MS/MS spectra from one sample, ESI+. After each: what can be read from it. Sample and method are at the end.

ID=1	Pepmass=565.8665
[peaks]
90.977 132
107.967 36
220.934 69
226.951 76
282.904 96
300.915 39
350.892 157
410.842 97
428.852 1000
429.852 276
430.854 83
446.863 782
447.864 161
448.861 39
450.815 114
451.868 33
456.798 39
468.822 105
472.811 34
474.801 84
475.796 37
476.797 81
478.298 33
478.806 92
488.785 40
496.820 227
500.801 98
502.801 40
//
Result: Reads as inorganic or metal-containing ion. Estimated probability 0.80. Retention time: 7.7 min.

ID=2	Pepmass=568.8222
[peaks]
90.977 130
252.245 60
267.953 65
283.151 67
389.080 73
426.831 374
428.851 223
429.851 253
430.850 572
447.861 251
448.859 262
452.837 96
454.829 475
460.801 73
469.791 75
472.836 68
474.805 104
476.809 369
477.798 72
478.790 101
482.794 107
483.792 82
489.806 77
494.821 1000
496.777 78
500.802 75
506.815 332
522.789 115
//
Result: Reads as inorganic or metal-containing ion. Estimated probability 0.80. Retention time: 7.8 min.

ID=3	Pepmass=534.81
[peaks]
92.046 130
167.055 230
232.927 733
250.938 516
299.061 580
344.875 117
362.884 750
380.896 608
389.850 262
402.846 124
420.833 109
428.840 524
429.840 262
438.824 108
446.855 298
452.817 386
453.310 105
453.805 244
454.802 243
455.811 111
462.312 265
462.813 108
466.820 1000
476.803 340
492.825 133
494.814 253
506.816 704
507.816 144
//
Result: Reads as inorganic or metal-containing ion. Estimated probability 0.80. Retention time: 7.8 min.

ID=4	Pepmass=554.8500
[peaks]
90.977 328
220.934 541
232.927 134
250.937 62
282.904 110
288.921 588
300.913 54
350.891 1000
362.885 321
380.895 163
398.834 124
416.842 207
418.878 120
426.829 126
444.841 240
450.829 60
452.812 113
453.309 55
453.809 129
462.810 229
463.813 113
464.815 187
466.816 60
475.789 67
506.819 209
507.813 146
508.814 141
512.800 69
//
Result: Reads as inorganic or metal-containing ion. Estimated probability 0.80. Retention time: 7.8 min.

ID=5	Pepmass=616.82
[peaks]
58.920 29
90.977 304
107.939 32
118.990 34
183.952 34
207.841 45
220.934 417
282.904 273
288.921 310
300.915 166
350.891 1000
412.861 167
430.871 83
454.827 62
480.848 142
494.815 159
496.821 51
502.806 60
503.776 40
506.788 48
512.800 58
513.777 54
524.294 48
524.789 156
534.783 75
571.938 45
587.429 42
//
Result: Reads as inorganic or metal-containing ion. Estimated probability 0.80. Retention time: 7.7 min.

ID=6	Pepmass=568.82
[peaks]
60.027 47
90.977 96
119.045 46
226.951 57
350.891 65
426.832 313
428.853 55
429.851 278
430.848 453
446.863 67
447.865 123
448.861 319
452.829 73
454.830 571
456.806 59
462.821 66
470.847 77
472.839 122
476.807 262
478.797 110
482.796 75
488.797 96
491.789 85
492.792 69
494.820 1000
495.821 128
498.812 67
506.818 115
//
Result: Reads as inorganic or metal-containing ion. Estimated probability 0.80. Retention time: 7.9 min.

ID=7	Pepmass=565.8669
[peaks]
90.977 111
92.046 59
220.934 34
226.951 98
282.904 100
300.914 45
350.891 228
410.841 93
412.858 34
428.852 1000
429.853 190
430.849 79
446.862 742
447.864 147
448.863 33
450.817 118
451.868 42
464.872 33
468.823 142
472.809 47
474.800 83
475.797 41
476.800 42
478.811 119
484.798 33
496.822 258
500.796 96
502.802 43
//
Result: Reads as inorganic or metal-containing ion. Estimated probability 0.80. Retention time: 7.9 min.

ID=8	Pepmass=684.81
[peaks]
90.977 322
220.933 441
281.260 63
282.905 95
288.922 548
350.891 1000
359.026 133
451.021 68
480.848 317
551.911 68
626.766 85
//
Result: Reads as inorganic or metal-containing ion. Estimated probability 0.80. Retention time: 7.7 min.

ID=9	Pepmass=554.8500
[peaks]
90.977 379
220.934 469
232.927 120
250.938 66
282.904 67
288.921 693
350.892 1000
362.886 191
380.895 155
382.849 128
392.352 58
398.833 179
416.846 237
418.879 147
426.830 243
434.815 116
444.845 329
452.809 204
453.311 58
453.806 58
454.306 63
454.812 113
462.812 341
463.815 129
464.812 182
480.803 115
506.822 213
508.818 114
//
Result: Reads as inorganic or metal-containing ion. Estimated probability 0.80. Retention time: 7.9 min.

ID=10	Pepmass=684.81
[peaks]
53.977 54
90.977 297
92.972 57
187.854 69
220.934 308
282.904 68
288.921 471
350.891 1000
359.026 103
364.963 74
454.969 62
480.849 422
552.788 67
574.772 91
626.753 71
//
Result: Reads as inorganic or metal-containing ion. Estimated probability 0.80. Retention time: 7.8 min.

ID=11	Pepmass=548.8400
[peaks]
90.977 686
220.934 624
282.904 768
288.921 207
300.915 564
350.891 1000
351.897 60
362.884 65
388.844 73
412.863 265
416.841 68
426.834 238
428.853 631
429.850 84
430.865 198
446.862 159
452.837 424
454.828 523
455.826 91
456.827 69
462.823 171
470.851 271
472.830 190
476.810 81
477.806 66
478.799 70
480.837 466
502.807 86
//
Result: Reads as inorganic or metal-containing ion. Estimated probability 0.80. Retention time: 7.9 min.

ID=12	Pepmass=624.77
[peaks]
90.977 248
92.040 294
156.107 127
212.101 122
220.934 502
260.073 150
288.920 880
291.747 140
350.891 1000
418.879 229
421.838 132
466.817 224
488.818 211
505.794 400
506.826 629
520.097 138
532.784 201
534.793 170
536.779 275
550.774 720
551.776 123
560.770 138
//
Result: Reads as inorganic or metal-containing ion. Estimated probability 0.65. Retention time: 7.8 min.

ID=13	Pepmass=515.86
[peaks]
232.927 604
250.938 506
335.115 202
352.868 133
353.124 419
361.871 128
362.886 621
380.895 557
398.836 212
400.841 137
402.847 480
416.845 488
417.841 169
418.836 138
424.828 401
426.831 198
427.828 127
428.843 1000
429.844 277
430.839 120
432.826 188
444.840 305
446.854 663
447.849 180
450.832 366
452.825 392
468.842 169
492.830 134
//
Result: Reads as inorganic or metal-containing ion. Estimated probability 0.80. Retention time: 7.8 min.

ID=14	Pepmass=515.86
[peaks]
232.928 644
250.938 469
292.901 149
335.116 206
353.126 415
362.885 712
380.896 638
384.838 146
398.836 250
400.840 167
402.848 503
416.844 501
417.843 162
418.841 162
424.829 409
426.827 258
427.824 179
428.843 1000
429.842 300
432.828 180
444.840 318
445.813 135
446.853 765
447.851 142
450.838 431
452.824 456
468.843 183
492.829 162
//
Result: Reads as inorganic or metal-containing ion. Estimated probability 0.80. Retention time: 7.7 min.

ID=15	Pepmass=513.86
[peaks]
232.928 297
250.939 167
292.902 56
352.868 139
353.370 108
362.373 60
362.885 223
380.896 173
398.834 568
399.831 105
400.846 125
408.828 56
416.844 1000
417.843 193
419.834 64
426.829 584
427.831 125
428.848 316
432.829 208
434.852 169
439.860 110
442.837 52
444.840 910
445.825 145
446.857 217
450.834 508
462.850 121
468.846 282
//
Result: Reads as inorganic or metal-containing ion. Estimated probability 0.80. Retention time: 7.8 min.

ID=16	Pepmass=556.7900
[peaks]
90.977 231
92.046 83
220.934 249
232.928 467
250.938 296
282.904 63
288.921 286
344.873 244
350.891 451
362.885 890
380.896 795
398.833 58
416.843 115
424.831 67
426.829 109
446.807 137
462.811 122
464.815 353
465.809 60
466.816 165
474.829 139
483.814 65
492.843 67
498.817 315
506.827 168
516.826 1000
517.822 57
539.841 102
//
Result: Reads as inorganic or metal-containing ion. Estimated probability 0.80. Retention time: 7.8 min.

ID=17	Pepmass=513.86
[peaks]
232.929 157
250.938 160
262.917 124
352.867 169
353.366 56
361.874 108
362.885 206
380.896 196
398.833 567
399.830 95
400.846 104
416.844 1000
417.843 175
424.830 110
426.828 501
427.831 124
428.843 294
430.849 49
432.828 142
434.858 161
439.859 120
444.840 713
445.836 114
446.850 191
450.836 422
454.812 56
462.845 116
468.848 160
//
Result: Reads as inorganic or metal-containing ion. Estimated probability 0.80. Retention time: 7.9 min.

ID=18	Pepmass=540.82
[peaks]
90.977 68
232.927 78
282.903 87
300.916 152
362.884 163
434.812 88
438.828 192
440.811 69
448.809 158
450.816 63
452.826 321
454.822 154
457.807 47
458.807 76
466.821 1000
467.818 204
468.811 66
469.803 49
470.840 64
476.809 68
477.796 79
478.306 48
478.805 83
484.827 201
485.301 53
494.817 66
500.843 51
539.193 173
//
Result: Reads as inorganic or metal-containing ion. Estimated probability 0.80. Retention time: 7.7 min.

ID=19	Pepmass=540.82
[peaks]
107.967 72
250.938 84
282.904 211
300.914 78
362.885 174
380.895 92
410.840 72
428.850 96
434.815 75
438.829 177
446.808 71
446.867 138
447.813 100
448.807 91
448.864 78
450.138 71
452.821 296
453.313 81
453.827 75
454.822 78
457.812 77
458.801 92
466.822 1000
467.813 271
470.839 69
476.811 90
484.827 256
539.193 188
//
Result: Reads as inorganic or metal-containing ion. This scan alone may not settle the call. Estimated probability 0.78. Retention time: 7.9 min.

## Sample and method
Source: Nostoc punctiforme
Acquired on: Q Exactive
Preparation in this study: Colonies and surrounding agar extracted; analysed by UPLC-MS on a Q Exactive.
Run details: strain: ATCC 29133 (PCC 73102); genotype: pks2 knockout; extract: colony and surrounding agar
Project: Nostoc punctiforme ATCC 29133
Accession: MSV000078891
